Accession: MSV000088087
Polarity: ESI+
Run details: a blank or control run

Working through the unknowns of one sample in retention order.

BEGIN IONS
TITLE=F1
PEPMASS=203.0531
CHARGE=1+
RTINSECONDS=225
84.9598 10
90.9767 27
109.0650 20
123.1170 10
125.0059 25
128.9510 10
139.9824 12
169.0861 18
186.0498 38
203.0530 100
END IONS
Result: Composition C12H11OS+; not identified further. This scan alone may not settle the call.

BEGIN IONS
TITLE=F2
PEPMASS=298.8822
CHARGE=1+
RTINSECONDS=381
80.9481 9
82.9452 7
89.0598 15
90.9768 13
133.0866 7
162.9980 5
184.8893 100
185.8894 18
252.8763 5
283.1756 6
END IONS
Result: Likely inorganic or metal-containing ion.

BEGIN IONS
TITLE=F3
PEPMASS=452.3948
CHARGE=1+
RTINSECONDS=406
57.0704 10 C4H9+
89.0598 100
90.9767 17
133.0863 65
138.8579 7
239.1491 44 C10H23O6+
322.2182 7
335.6671 7
376.3434 8 C21H46NO4+ loss of C3H8O2
432.7186 7
END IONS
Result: [M+NH4]+ of C24H50O6; probably CCCCCCCCCCCCCCOCCOCCOCCOCCOCCO or a near isomer.
Structure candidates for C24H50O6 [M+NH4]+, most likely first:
- CCCCCCCCCCCCCCOCCOCCOCCOCCOCCO, p=0.72
- other, p=0.28

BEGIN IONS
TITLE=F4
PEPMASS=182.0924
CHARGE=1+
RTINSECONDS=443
59.0608 40 C2H7N2+
95.0856 32 C7H11+ loss of CHN3O2
97.0761 29 C5H9N2+ loss of C3H3NO2
110.0714 33 C5H8N3+ loss of C3H4O2
111.0919 27 C6H11N2+ loss of C2HNO2
112.0872 34 C5H10N3+ loss of C3H2O2
113.9639 73
123.0806 100
138.1030 31 C7H12N3+ loss of CO2
139.9884 36
END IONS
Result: Best ion formula, uncertain: C8H12N3O2+.
Structure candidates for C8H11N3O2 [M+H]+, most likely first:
- CC(=O)C(=O)NCCc1cnc[nH]1 (in silico), p=0.14
- other, p=0.86
